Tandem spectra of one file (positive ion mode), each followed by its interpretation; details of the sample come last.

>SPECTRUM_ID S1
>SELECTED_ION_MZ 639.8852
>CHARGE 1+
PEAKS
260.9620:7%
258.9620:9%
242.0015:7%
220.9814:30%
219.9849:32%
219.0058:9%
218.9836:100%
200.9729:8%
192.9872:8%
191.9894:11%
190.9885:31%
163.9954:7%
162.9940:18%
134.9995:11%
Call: Likely inorganic or metal-containing ion. Estimated probability 0.65. Eluted at 34 s.

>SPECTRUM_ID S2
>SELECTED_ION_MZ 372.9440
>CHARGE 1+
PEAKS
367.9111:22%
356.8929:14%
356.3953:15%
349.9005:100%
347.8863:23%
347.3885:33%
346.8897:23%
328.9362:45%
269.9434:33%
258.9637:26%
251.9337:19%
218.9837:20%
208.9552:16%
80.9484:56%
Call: Likely inorganic or metal-containing ion. Estimated probability 0.80. Eluted at 35 s.

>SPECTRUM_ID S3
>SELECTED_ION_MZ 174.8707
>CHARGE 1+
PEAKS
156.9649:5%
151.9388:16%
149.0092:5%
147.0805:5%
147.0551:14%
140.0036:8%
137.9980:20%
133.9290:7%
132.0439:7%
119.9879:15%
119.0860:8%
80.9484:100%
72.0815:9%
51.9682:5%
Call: Likely inorganic or metal-containing ion. A better scan would help confirm this. Estimated probability 0.78. Eluted at 45 s.

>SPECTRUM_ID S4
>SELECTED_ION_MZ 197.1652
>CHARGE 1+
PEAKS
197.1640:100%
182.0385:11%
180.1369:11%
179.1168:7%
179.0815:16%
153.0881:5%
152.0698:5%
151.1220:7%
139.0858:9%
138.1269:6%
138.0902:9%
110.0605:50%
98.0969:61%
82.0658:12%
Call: Ion formula probably C11H21N2O+. This ion alone may not settle the call. Estimated probability 0.58. Eluted at 57 s.
Peaks: 82.0658 C5H8N+; 98.0969 C6H12N+ (loss of C5H9NO); 110.0605 C6H8NO+ (loss of C5H13N); 197.1640 C11H21N2O+ precursor

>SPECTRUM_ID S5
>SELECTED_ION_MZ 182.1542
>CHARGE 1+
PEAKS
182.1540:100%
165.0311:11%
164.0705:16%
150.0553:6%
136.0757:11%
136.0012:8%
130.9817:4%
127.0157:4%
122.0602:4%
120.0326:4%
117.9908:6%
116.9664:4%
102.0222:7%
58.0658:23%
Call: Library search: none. Formula: undetermined. Eluted at 58 s.

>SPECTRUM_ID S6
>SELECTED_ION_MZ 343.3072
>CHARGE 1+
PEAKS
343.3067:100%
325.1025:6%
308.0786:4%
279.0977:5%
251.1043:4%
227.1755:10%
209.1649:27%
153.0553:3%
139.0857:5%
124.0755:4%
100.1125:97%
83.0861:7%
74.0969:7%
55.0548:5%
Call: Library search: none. Formula: undetermined. Small ions: 100.1125 C6H14N+, 83.0861 C6H11+, 74.0969 C4H12N+, 55.0548 C4H7+. Eluted at 58 s.

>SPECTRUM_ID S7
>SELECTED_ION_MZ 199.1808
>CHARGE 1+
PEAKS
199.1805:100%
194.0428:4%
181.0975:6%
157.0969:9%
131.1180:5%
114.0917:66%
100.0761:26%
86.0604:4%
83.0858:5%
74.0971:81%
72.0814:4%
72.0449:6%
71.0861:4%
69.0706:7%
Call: Likely formula C11H22N2O ([M+H]+, ion C11H23N2O+). Estimated probability 0.74. Eluted at 63 s.
Peaks: 69.0706 C5H9+; 71.0861 C5H11+; 72.0449 C3H6NO+; 72.0814 C4H10N+; 74.0971 C4H12N+; 83.0858 C6H11+; 86.0604 C4H8NO+; 100.0761 C5H10NO+ (loss of C6H13N); 114.0917 C6H12NO+ (loss of C5H11N); 131.1180 C6H15N2O+ (loss of C5H8); 199.1805 C11H23N2O+ precursor

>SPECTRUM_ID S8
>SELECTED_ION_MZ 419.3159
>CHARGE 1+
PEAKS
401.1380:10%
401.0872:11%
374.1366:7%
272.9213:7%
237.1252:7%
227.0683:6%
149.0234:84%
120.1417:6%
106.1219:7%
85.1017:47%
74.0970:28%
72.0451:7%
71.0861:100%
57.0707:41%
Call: Likely formula C26H42O4 ([M+H]+, ion C26H43O4+). Likely class: Benzene and substituted derivatives. Estimated probability 0.94. Eluted at 92 s.
Peaks: 57.0707 C4H9+; 71.0861 C5H11+; 85.1017 C6H13+; 149.0234 C8H5O3+
Candidates for C26H42O4 [M+H]+, with the chance of each: Diisononyl phthalate, CC(C)CCCCCCOC(=O)c1ccccc1C(=O)OCCCCCCC(C)C (30%); Bis(3,5,5-trimethylhexyl) phthalate, CC(CCOC(=O)c1ccccc1C(=O)OCCC(C)CC(C)(C)C)CC(C)(C)C (5%); bis(2,4-dimethylheptyl) benzene-1,2-dicarboxylate, CCCC(C)CC(C)COC(=O)c1ccccc1C(=O)OCC(C)CC(C)CCC (3%); not listed (62%)

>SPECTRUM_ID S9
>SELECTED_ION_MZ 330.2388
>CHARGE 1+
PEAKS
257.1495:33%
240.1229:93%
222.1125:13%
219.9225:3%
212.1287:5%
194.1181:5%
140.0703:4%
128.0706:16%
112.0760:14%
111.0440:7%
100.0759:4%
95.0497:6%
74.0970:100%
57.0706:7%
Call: The ion is C16H32N3O4+. A better scan would help confirm this. Estimated probability 0.92. Eluted at 99 s.
Peaks: 57.0706 C4H9+; 74.0970 C4H12N+; 95.0497 C6H7O+; 100.0759 C5H10NO+; 111.0440 C6H7O2+; 112.0760 C6H10NO+; 128.0706 C6H10NO2+; 212.1287 C11H18NO3+; 257.1495 C12H21N2O4+ (loss of C4H11N)

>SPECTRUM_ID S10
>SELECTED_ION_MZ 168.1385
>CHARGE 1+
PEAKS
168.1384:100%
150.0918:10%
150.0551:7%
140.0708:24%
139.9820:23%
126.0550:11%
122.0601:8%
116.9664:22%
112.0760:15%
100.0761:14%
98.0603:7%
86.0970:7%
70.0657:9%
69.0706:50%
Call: The ion is C10H18NO+. Eluted at 103 s.

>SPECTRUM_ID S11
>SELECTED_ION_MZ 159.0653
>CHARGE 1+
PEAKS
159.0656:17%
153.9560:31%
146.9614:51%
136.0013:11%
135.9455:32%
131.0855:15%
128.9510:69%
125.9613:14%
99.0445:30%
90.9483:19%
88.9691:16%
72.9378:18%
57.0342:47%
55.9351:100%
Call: Ion formula probably C7H11O4+. Some main peaks are unassigned, so the spectrum may be mixed. Eluted at 114 s.

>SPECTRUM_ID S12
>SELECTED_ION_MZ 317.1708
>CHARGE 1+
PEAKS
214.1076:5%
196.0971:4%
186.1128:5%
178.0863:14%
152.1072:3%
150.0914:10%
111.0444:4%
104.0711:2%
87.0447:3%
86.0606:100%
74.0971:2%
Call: Tentatively 4-{5-[(3-carboxypropyl)carbamoyl]pentanamido}butanoic acid, O=C(O)CCCNC(=O)CCCCC(=O)NCCCC(=O)O (C14H24N2O6, [M+H]+). Likely class: Carboxylic acids and derivatives. Estimated probability 0.57. Eluted at 123 s.
Peaks: 86.0606 C4H8NO+; 150.0914 C9H12NO+; 186.1128 C9H16NO3+; 196.0971 C10H14NO3+; 214.1076 C10H16NO4+
Candidates for C14H24N2O6 [M+H]+, with the chance of each: 4-{5-[(3-carboxypropyl)carbamoyl]pentanamido}butanoic acid, O=C(O)CCCNC(=O)CCCCC(=O)NCCCC(=O)O (57%); not listed (43%)

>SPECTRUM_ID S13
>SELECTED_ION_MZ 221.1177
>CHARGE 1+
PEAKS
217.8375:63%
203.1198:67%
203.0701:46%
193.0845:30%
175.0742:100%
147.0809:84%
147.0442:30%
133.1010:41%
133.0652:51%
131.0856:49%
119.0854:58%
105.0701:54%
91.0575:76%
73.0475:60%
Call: The ion is C13H17O3+. Estimated probability 0.91. Eluted at 134 s.
Peaks: 105.0701 C8H9+; 119.0854 C9H11+; 131.0856 C10H11+ (loss of C3H6O3); 133.0652 C9H9O+ (loss of C4H8O2); 133.1010 C10H13+ (loss of C3H4O3); 147.0442 C9H7O2+ (loss of C4H10O); 147.0809 C10H11O+ (loss of C3H6O2)
Candidates for C13H16O3 [M+H]+, with the chance of each: Ethyl 2-benzylacetoacetate, CCOC(=O)C(Cc1ccccc1)C(C)=O (19%); Ethyl methyl-p-tolylglycidate, CCOC(=O)C1OC1(C)c1ccc(C)cc1 (6%); not listed (75%)

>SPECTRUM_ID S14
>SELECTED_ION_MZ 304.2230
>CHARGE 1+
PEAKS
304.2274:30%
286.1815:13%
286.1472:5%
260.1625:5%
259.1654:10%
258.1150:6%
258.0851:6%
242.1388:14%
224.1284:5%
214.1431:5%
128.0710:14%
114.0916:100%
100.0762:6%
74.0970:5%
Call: Ion formula probably C14H30N3O4+. This ion alone may not settle the call. Estimated probability 0.72. Eluted at 141 s.
Peaks: 74.0970 C4H12N+; 100.0762 C5H10NO+; 114.0916 C6H12NO+; 128.0710 C6H10NO2+; 259.1654 C12H23N2O4+ (loss of C2H7N); 304.2274 C14H30N3O4+ precursor

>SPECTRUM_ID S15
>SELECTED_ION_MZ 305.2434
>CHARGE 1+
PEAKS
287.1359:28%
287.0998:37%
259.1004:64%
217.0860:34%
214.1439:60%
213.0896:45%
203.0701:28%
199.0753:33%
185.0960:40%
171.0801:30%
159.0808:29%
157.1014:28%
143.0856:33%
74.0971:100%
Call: Ion formula probably C15H33N2O4+. A better scan would help confirm this. Eluted at 143 s.

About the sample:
Source given for the study: environmental samples
Instrument: Q Exactive HF
Preparation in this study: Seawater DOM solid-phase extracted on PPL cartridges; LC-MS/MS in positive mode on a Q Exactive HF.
Method: LC-MS/MS positive mode, Q Exactive HF
Setting: incubation experiment E1
Material: seawater dissolved organic matter
Extract: PPL solid-phase extraction
Project: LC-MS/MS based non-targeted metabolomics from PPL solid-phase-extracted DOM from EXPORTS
Keywords: DOM, LC-MS/MS
